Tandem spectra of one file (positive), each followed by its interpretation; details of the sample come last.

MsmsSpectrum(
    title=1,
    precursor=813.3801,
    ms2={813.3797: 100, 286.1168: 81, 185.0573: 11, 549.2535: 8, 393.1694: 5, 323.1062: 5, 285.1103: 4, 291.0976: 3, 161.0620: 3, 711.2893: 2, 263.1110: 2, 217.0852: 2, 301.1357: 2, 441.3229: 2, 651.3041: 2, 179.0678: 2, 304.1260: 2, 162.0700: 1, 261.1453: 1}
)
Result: Likely formula C45H58O12 ([M+Na]+, ion C45H58NaO12+). This ion alone may not settle the call. Estimated probability 0.75. tR 8.0 min.
Annotated peaks: 185.0573 C10H10NaO2+; 549.2535 C32H37O8+; 813.3797 C45H58NaO12+ precursor

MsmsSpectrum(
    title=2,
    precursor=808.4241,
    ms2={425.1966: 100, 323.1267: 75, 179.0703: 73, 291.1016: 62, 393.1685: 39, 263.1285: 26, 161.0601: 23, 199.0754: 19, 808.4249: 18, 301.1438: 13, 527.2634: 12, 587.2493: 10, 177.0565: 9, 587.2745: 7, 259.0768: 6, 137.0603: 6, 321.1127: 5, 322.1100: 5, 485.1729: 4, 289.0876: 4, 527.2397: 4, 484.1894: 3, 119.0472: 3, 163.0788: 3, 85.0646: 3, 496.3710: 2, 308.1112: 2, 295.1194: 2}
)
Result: Likely formula C45H58O12 ([M+NH4]+, ion C45H62NO12+). Estimated probability 0.79. tR 8.0 min.
Structure candidates for C45H58O12 [M+NH4]+, most likely first: COc1cc(C(Oc2ccc(C=CCOC(=O)CC(C)C)cc2OC)C(COC(=O)CC(C)C)Oc2ccc(C=CCOC(=O)CC(C)C)cc2OC)ccc1O (in silico): 19%; not listed: 81%
Annotated peaks: 137.0603 C8H9O2+; 161.0601 C10H9O2+; 177.0565 C10H9O3+; 179.0703 C10H11O3+; 199.0754 C13H11O2+; 259.0768 C18H11O2+; 263.1285 C15H19O4+; 289.0876 C19H13O3+; 291.1016 C19H15O3+; 301.1438 C18H21O4+; 321.1127 C20H17O4+; 322.1100 C19H16NO4+; 323.1267 C20H19O4+; 393.1685 C24H25O5+; 425.1966 C25H29O6+; 527.2634 C30H39O8+; 587.2493 C31H39O11+; 808.4249 C45H62NO12+ precursor

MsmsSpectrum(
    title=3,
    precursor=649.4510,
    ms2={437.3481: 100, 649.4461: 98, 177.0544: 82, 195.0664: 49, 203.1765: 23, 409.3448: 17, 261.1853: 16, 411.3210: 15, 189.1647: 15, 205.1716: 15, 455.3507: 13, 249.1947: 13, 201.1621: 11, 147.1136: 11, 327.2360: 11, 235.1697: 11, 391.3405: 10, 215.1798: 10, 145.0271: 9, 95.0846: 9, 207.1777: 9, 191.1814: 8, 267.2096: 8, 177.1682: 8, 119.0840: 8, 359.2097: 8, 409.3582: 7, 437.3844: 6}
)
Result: Likely formula C32H66O11 ([M+Na]+, ion C32H66NaO11+). This ion alone may not settle the call. Estimated probability 0.87. tR 7.9 min.
Annotated peaks: 177.0544 C10H9O3+; 189.1647 C14H21+; 191.1814 C14H23+; 195.0664 C10H11O4+; 215.1798 C16H23+; 235.1697 C15H23O2+; 391.3405 C22H47O5+; 437.3481 C23H49O7+; 649.4461 C32H66NaO11+ precursor

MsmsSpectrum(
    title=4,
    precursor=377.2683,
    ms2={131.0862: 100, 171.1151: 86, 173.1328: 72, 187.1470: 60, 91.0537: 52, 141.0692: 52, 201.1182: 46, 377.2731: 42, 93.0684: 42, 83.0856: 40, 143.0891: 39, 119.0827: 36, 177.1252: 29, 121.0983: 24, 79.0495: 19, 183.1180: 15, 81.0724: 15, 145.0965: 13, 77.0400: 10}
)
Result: Tentative composition C23H37O4+. This ion alone may not settle the call. Estimated probability 0.75. tR 7.9 min.
Annotated peaks: 77.0400 C6H5+; 83.0856 C6H11+; 91.0537 C7H7+; 131.0862 C10H11+; 141.0692 C11H9+; 173.1328 C13H17+; 183.1180 C14H15+; 187.1470 C14H19+; 377.2731 C23H37O4+ precursor

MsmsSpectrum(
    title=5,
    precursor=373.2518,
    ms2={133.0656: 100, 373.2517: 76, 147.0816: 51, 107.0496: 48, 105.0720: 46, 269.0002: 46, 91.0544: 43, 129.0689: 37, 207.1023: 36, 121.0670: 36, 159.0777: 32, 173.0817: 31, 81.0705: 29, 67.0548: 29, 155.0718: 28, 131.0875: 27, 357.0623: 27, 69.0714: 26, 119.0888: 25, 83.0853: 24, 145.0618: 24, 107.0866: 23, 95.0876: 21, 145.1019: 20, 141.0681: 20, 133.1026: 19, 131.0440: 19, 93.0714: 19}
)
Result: Tentative formulas, best first: C19H37N2O3S+ (80% of fragment height). Low-mass fragments fit 145.1019 C11H13+, 107.0866 C8H11+, 93.0714 C7H9+, 83.0853 C6H11+, 81.0705 C6H9+, 69.0714 C5H9+, 67.0548 C5H7+. tR 7.9 min.

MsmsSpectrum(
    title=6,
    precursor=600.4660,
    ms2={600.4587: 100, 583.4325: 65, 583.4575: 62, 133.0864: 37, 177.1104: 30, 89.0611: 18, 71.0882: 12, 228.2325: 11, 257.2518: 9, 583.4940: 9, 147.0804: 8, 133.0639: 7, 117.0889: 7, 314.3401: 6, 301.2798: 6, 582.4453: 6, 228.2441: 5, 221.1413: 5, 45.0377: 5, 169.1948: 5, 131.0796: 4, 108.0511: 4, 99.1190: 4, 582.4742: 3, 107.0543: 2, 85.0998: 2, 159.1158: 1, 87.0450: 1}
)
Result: Low-mass fragments fit 169.1948 C12H25+, 89.0611 C4H9O2+. Often a marker: 89.0611 (polyethylene glycol unit); isomers are possible. tR 7.9 min.

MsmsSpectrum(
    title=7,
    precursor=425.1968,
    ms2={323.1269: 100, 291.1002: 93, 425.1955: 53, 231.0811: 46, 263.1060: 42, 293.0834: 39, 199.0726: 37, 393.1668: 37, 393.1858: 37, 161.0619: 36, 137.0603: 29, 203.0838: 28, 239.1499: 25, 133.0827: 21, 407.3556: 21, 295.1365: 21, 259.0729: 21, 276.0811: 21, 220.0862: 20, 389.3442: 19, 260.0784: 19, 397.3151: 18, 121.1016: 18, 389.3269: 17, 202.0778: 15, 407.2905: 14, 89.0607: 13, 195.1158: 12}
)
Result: Tentative composition C25H29O6+. Estimated probability 0.82. tR 8.0 min.
Annotated peaks: 121.1016 C9H13+; 137.0603 C8H9O2+; 195.1158 C15H15+; 231.0811 C17H11O+; 263.1060 C18H15O2+; 291.1002 C19H15O3+; 293.0834 C18H13O4+; 323.1269 C20H19O4+; 393.1668 C24H25O5+ (loss of CH4O); 425.1955 C25H29O6+ precursor

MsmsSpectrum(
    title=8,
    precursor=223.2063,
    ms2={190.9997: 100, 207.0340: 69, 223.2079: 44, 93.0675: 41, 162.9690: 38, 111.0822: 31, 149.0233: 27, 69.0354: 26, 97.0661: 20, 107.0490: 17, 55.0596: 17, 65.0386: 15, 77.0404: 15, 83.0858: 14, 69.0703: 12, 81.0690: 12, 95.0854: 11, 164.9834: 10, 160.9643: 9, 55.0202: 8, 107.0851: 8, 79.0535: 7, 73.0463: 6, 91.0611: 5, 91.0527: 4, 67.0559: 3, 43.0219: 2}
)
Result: Likely formula C15H26O ([M+H]+, ion C15H27O+). Some main peaks are unassigned, so the spectrum may be mixed. tR 8.0 min.

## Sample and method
Source given for the study: unidentified soil organisms
MS platform: TripleTOF 5600
Sample: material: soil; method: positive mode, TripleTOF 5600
Data set: Nitrogen deposition soil samples
Keywords: untargeted soil metabolomics
